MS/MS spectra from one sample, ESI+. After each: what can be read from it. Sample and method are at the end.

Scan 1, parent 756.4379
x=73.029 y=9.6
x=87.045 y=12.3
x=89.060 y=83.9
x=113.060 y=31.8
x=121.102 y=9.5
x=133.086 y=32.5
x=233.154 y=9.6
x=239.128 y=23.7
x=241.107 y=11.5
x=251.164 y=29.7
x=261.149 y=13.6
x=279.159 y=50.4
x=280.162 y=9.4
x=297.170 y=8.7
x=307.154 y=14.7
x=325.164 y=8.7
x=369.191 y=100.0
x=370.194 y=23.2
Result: Low-mass fragments fit 121.102 C9H13+, 113.060 C6H9O2+, 89.060 C4H9O2+, 87.045 C4H7O2+, 73.029 C3H5O2+. Possible markers: 89.060 (polyethylene glycol unit). No formula scored well. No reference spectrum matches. It comes off at 7.1 min.

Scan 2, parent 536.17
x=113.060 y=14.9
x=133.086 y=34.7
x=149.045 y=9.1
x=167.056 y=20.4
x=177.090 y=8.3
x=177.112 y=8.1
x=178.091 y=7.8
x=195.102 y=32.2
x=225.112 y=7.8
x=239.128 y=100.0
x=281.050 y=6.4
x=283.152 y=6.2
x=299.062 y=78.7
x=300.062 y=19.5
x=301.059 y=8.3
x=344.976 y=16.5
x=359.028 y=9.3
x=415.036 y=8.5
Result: Reads as siloxane background ion. This scan alone may not settle the call. Estimated probability 0.93. It comes off at 7.1 min.

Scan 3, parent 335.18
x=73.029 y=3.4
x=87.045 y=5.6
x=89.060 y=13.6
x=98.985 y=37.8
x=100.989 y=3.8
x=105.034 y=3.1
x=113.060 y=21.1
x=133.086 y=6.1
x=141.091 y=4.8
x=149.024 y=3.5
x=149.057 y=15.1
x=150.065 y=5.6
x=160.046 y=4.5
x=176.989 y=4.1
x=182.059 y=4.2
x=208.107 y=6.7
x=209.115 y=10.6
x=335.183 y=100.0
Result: Low-mass fragments fit 113.060 C6H9O2+, 89.060 C4H9O2+, 87.045 C4H7O2+, 73.029 C3H5O2+. Possible markers: 89.060 (polyethylene glycol unit). No formula scored well. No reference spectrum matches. It comes off at 7.1 min.

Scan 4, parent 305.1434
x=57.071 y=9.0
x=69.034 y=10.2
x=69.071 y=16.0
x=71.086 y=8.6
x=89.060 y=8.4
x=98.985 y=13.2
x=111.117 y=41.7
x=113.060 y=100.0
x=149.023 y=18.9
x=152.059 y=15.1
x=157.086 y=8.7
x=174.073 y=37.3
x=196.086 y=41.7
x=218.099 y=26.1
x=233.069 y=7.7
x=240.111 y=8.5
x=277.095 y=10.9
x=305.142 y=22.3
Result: Low-mass fragments fit 113.060 C6H9O2+, 111.117 C8H15+, 89.060 C4H9O2+, 71.086 C5H11+, 69.071 C5H9+, 69.034 C4H5O+, 57.071 C4H9+. No formula scored well. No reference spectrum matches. It comes off at 7.1 min.

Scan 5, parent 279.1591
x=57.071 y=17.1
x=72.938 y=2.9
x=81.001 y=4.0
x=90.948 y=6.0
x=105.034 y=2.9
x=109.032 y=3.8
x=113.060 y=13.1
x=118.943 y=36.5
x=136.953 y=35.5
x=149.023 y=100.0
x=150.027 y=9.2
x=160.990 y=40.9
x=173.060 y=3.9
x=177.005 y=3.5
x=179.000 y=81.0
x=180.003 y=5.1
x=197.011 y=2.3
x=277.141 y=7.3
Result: Low-mass fragments fit 113.060 C6H9O2+, 57.071 C4H9+. No formula scored well. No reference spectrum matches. It comes off at 7.0 min.

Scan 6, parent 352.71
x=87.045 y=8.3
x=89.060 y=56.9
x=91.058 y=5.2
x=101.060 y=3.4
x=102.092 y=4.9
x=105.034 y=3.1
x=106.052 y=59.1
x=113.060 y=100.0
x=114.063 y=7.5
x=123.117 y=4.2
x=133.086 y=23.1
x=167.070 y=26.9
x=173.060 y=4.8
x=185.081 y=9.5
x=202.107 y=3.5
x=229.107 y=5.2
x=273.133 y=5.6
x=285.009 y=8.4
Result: Low-mass fragments fit 113.060 C6H9O2+, 89.060 C4H9O2+, 87.045 C4H7O2+. Possible markers: 89.060 (polyethylene glycol unit). No formula scored well. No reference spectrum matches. It comes off at 7.1 min.

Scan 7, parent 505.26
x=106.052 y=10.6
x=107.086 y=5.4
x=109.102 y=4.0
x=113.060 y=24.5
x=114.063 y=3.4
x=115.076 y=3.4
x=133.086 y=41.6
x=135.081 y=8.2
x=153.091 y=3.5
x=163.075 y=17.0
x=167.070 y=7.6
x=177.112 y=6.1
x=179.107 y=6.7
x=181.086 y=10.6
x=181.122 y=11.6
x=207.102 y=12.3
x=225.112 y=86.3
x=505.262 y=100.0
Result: Low-mass fragments fit 113.060 C6H9O2+, 107.086 C8H11+. No formula scored well. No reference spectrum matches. It comes off at 7.1 min.

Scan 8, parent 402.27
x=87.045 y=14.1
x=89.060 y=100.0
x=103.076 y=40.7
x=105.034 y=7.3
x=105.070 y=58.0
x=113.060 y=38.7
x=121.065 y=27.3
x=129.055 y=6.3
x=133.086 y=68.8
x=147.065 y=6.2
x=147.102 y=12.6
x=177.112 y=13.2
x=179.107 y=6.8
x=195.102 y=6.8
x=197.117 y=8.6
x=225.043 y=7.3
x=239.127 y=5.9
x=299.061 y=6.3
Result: Low-mass fragments fit 121.065 C8H9O+, 113.060 C6H9O2+, 105.070 C8H9+, 103.076 C5H11O2+, 89.060 C4H9O2+, 87.045 C4H7O2+. Possible markers: 89.060 (polyethylene glycol unit). No formula scored well. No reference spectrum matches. It comes off at 7.1 min.

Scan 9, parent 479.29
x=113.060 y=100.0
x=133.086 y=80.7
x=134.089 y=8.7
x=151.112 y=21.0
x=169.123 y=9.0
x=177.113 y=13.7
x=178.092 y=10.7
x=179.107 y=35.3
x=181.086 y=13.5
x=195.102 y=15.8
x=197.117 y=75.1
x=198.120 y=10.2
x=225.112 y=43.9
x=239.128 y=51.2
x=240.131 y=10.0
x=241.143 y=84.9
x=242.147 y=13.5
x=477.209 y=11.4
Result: Low-mass fragments fit 113.060 C6H9O2+. No formula scored well. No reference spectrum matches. It comes off at 7.0 min.

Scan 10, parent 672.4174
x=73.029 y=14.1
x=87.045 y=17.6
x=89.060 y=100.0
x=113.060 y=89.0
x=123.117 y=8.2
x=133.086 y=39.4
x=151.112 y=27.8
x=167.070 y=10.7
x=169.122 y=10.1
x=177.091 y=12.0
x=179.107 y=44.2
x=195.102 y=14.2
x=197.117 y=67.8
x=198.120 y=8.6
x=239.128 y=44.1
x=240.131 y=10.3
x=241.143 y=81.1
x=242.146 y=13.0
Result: Low-mass fragments fit 123.117 C9H15+, 113.060 C6H9O2+, 89.060 C4H9O2+, 87.045 C4H7O2+, 73.029 C3H5O2+. Possible markers: 89.060 (polyethylene glycol unit). No formula scored well. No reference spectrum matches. It comes off at 7.1 min.

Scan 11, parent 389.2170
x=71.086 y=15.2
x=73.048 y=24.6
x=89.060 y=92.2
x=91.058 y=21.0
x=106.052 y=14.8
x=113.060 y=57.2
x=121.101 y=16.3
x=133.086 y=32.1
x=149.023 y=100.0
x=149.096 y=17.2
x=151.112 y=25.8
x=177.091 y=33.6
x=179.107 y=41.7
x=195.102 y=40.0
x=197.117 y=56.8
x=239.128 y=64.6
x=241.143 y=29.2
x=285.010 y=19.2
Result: Low-mass fragments fit 121.101 C9H13+, 113.060 C6H9O2+, 89.060 C4H9O2+, 71.086 C5H11+. Possible markers: 89.060 (polyethylene glycol unit). No formula scored well. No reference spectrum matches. It comes off at 7.1 min.

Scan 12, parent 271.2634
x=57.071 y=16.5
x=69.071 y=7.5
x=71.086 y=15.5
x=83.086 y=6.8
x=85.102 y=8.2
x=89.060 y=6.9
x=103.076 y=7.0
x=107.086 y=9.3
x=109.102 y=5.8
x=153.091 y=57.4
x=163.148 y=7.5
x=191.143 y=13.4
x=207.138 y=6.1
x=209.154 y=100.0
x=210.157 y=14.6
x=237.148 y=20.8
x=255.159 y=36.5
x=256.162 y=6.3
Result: Low-mass fragments fit 103.076 C5H11O2+, 89.060 C4H9O2+, 85.102 C6H13+, 83.086 C6H11+, 71.086 C5H11+, 69.071 C5H9+, 57.071 C4H9+. No formula scored well. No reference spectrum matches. It comes off at 7.1 min.

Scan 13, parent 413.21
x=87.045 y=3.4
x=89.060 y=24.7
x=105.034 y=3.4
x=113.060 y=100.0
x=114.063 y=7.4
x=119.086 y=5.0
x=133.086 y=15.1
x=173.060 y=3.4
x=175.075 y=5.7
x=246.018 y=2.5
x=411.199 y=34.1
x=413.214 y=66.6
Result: Low-mass fragments fit 119.086 C9H11+, 113.060 C6H9O2+, 89.060 C4H9O2+. Possible markers: 89.060 (polyethylene glycol unit). No formula scored well. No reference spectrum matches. It comes off at 7.1 min.

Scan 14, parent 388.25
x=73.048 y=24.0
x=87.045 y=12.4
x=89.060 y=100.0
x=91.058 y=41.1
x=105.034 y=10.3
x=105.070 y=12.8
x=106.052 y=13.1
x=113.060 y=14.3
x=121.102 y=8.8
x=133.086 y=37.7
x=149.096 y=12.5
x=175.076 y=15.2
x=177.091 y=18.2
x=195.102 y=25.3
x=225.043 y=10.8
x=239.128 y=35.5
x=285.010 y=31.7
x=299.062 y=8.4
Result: Likely magnesium adduct ion: MgC14H37N4O5Na+. Estimated probability 0.85. It comes off at 7.0 min.

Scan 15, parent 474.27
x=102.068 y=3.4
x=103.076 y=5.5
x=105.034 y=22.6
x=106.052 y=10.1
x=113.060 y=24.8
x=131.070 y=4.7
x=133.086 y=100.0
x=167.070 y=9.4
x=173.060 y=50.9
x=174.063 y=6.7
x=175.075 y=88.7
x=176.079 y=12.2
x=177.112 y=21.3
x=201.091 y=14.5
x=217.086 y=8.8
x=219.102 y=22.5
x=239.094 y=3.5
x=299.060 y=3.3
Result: Low-mass fragments fit 113.060 C6H9O2+, 103.076 C5H11O2+. No formula scored well. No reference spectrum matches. It comes off at 7.0 min.

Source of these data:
Sample origin: Theonella swinhoei
Mass spectrometer: Q Exactive
Preparation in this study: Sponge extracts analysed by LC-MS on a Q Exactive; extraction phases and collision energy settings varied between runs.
Dataset: Theonella swinhoei (white chemotype)
Accession: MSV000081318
